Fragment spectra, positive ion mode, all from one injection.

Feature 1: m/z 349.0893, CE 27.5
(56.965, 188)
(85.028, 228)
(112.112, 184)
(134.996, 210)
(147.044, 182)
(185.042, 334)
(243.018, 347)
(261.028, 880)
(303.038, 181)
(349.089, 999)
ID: Low-mass fragments fit 112.112 C7H14N+, 85.028 C4H5O2+.

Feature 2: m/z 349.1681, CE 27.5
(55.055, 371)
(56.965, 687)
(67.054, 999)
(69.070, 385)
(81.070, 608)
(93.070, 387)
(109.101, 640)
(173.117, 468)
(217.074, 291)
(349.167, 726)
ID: Low-mass fragments fit 173.117 C9H17O3+, 109.101 C8H13+, 93.070 C7H9+, 81.070 C6H9+, 69.070 C5H9+, 67.054 C5H7+, 55.055 C4H7+.

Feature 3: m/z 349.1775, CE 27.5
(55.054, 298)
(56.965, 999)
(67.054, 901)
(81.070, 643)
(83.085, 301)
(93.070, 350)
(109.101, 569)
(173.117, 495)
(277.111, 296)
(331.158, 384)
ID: Best ion formula, uncertain: C18H30KO4+. (p = 0.69).
Fragment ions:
  m/z 55.054 C4H7+
  m/z 67.054 C5H7+
  m/z 81.070 C6H9+
  m/z 83.085 C6H11+
  m/z 93.070 C7H9+
  m/z 109.101 C8H13+
  m/z 173.117 C9H17O3+ (loss of C9H13KO)

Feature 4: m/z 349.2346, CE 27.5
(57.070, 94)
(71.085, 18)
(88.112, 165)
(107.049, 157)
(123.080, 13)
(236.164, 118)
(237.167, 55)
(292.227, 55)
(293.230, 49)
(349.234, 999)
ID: Low-mass fragments fit 123.080 C8H11O+, 107.049 C7H7O+, 88.112 C5H14N+, 71.085 C5H11+, 57.070 C4H9+.

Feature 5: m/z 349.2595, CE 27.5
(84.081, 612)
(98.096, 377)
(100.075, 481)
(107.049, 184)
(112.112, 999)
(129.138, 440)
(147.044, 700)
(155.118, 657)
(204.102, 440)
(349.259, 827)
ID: Likely formula C19H32N4O2 ([M+H]+, ion C19H33N4O2+). (p = 0.77).
Fragment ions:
  m/z 84.081 C5H10N+
  m/z 98.096 C6H12N+
  m/z 100.075 C5H10NO+
  m/z 107.049 C7H7O+
  m/z 112.112 C7H14N+
  m/z 129.138 C7H17N2+
  m/z 147.044 C9H7O2+
  m/z 155.118 C8H15N2O+ (loss of C11H18N2O)
  m/z 204.102 C12H14NO2+ (loss of C7H19N3)
  m/z 349.259 precursor
Ranked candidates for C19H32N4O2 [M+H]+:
  8-(4-hydroxyphenyl)-1,5,9,13-tetrazacycloheptadecan-6-one, OC1=NCCCNCCCCNCCCNC(c2ccc(O)cc2)C1 (in silico) (0.13)
  8-(3-hydroxyphenyl)-1,5,9,13-tetrazacycloheptadecan-6-one, O=C1CC(c2cccc(O)c2)NCCCNCCCCNCCCN1 (0.04)
  not listed (0.83)

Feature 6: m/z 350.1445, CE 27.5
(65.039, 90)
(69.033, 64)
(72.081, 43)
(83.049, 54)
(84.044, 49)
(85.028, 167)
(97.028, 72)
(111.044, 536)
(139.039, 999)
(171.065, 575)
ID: [M+NH4]+ of C14H20O9; a weak lead is COc1ccc(O)c(OC2OC(CO)C(O)C(O)C2O)c1OC or something close to it. Likely class: Organooxygen compounds. (p = 0.50).
Fragment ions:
  m/z 65.039 C5H5+
  m/z 69.033 C4H5O+
  m/z 83.049 C5H7O+
  m/z 85.028 C4H5O2+
  m/z 97.028 C5H5O2+
  m/z 111.044 C6H7O2+
  m/z 139.039 C7H7O3+
  m/z 171.065 C8H11O4+ (loss of C6H13NO5)
Ranked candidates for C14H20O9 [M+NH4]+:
  Koaburaside, COc1cc(OC2OC(CO)C(O)C(O)C2O)cc(OC)c1O (0.23)
  Leonuriside A, COc1cc(O)cc(OC)c1OC1OC(CO)C(O)C(O)C1O (0.10)
  COc1ccc(O)c(OC2OC(CO)C(O)C(O)C2O)c1OC (0.05)
  not listed (0.62)

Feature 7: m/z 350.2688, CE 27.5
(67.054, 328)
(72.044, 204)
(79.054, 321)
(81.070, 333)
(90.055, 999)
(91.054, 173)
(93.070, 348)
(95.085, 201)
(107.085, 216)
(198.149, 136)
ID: A weak lead: FA 18:3 amide of alanine, C21H35NO3, [M+H]+. (p = 0.72).
Fragment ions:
  m/z 67.054 C5H7+
  m/z 72.044 C3H6NO+
  m/z 79.054 C6H7+
  m/z 81.070 C6H9+
  m/z 90.055 C3H8NO2+
  m/z 91.054 C7H7+
  m/z 93.070 C7H9+
  m/z 95.085 C7H11+
  m/z 107.085 C8H11+
  m/z 198.149 C11H20NO2+ (loss of C10H16O)

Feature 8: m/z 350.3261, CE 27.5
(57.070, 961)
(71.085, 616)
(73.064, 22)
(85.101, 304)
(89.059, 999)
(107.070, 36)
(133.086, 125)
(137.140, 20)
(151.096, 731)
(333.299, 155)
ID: [M+NH4]+ of C19H40O4; a weak lead is 2-[2-(2-tridecoxyethoxy)ethoxy]ethanol, CCCCCCCCCCCCCOCCOCCOCCO or something close to it. Likely class: Organooxygen compounds. (p = 0.58).
Fragment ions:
  m/z 57.070 C4H9+
  m/z 71.085 C5H11+
  m/z 85.101 C6H13+
  m/z 151.096 C6H15O4+ (loss of C13H29N)
  m/z 333.299 C19H41O4+ (loss of NH3)
Ranked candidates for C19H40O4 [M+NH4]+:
  2-[2-(2-tridecoxyethoxy)ethoxy]ethanol, CCCCCCCCCCCCCOCCOCCOCCO (0.58)
  2-[2-[2-(11-methyldodecoxy)ethoxy]ethoxy]ethanol, CC(C)CCCCCCCCCCOCCOCCOCCO (0.07)
  not listed (0.35)

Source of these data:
Source given for the study: Zea mays
Mass spectrometer: Q Exactive
Title: Reference metabolome of Zea mays, several tissues, redundant spectra removed
